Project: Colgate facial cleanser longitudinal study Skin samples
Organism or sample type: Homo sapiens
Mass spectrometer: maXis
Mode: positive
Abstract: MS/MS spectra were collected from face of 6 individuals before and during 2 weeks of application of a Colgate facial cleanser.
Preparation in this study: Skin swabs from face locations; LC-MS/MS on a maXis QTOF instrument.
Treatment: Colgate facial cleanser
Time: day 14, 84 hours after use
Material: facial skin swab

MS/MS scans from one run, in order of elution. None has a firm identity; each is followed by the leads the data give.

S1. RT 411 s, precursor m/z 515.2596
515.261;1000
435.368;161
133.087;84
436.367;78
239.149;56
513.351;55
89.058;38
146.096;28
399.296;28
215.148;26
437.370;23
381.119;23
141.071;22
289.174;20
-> By mass alone: 141.071 C11H9+.

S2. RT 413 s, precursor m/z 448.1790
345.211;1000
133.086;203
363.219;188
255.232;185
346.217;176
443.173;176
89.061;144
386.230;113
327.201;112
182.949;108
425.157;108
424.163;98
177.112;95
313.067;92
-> By mass alone: 89.061 C4H9O2+.

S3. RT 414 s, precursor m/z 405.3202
387.310;1000 [C22H43O5+ loss of H2O]
313.273;931 [C19H37O3+ loss of C3H8O3]
239.235;236
388.312;235
314.280;126
365.144;121
187.136;99
329.203;83
211.203;79
299.056;76
217.029;72
361.206;72
193.127;70
343.101;70
-> Ion C22H45O6+, likely [M+H]+ of C22H44O6; structure open. Class: Glycerolipids.
Possible structures for C22H44O6 [M+H]+ (probability): [3-(2,3-dihydroxypropoxy)-2-hydroxypropyl] hexadecanoate, CCCCCCCCCCCCCCCC(=O)OCC(O)COCC(O)CO (0.19); [2-(2,3-dihydroxypropoxy)-3-hydroxypropyl] hexadecanoate, CCCCCCCCCCCCCCCC(=O)OCC(CO)OCC(O)CO (0.07); something else (0.74)

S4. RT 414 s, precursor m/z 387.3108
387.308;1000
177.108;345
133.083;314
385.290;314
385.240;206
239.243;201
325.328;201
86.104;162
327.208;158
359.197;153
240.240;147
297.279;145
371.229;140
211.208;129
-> Tentative composition C22H43O5+. Another ion of the same compound would help confirm this. Some main peaks are unassigned, so the spectrum may be mixed.

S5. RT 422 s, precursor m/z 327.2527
327.252;1000 [C19H35O4+ (precursor)]
127.113;138 [C8H15O+]
109.102;48 [C8H13+]
128.115;12
110.107;12
90.060;10
304.186;7
268.267;7
124.848;6
268.123;6
181.985;6
309.181;5
99.082;5
129.058;5
-> Tentative composition C19H35O4+. Another ion of the same compound would help confirm this.

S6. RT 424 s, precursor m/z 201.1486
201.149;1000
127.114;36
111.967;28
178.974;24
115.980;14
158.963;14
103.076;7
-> Ion formula C11H21O3+; adduct and structure open. This scan alone may not settle the call.

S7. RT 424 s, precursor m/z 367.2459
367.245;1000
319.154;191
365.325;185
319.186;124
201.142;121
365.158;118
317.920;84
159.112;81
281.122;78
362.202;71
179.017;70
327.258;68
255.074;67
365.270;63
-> Ion formula C19H36NaO5+; adduct and structure open. Another ion of the same compound would help confirm this.

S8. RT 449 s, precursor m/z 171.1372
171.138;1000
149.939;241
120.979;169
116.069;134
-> Tentative composition C10H19O2+.

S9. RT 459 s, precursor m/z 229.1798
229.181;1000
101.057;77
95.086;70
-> Tentative composition C13H25O3+. This scan alone may not settle the call.

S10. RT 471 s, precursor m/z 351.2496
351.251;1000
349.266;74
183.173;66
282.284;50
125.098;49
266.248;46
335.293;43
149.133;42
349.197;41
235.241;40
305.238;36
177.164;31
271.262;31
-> Tentative composition C19H36NaO4+. Another ion of the same compound would help confirm this.

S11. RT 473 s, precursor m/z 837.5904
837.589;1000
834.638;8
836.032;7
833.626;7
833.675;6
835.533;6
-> Tentative composition C42H86NaO14+. Another ion of the same compound would help confirm this.

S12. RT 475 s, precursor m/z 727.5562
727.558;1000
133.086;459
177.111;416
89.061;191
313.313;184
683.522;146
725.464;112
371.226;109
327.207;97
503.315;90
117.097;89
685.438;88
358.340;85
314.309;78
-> Tentative composition C38H79O12+.

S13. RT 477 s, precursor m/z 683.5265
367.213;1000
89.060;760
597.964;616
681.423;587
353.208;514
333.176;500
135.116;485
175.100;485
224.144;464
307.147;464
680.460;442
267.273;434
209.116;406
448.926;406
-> Tentative composition C36H75O11+. This scan alone may not settle the call. Some main peaks are unassigned, so the spectrum may be mixed.

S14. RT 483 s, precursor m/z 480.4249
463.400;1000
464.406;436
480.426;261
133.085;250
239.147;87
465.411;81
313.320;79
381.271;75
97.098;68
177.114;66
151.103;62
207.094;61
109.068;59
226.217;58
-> Mass differences fit NH3 to 463.400.

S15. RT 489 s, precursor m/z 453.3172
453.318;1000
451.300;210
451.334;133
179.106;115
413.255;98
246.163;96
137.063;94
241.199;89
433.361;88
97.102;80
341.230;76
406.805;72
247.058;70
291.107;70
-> Tentative composition C24H46NaO6+.

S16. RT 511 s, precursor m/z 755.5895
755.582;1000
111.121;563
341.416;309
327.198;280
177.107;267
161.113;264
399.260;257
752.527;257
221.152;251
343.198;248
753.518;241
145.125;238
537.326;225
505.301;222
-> Ion formula C40H83O12+; adduct and structure open. This scan alone may not settle the call. Some main peaks are unassigned, so the spectrum may be mixed.

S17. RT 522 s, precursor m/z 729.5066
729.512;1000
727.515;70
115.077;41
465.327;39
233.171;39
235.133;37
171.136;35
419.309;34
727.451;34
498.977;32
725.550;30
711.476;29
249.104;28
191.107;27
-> By mass alone: 115.077 C6H11O2+.

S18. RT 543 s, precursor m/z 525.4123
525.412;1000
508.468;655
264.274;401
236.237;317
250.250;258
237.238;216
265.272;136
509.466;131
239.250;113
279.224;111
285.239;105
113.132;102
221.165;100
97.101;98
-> By mass alone: 113.132 C8H17+, 97.101 C7H13+.

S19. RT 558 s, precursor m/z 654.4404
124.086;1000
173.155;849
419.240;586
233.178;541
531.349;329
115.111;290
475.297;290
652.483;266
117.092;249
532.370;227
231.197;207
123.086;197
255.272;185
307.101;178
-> By mass alone: 173.155 C10H21O2+, 117.092 C6H13O2+.

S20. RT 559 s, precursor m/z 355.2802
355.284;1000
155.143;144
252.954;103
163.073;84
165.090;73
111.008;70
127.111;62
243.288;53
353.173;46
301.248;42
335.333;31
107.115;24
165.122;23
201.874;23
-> Mass differences fit 3 H2O to 301.248. By mass alone: 111.008 C5H3O3+.

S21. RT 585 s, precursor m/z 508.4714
226.215;1000 [C14H28NO+]
244.227;804 [C14H30NO2+]
254.246;372 [C16H32NO+]
508.470;210 [C32H62NO3+ (precursor)]
282.279;187 [C18H36NO+]
245.231;122
227.220;119
310.313;85 [C20H40NO+]
308.296;79 [C20H38NO+]
326.297;68
256.269;57
300.303;56
253.261;46
283.277;46
-> Likely the lipid Cer 32:2;O2 (C32H61NO3, [M+H]+).

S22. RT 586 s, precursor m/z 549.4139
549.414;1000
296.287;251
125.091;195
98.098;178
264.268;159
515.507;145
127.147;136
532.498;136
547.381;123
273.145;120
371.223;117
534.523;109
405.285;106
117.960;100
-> By mass alone: 127.147 C9H19+, 98.098 C6H12N+.

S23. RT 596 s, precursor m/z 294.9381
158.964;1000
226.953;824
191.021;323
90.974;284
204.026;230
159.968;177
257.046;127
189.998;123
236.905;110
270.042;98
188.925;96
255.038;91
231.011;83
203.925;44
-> Reads as salt cluster ion (C4O4F6Na3+).

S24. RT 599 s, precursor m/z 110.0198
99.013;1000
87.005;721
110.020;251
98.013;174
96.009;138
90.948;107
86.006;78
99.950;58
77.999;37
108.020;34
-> Reads as magnesium adduct ion (MgC2H7O2Na+). This scan alone may not settle the call.
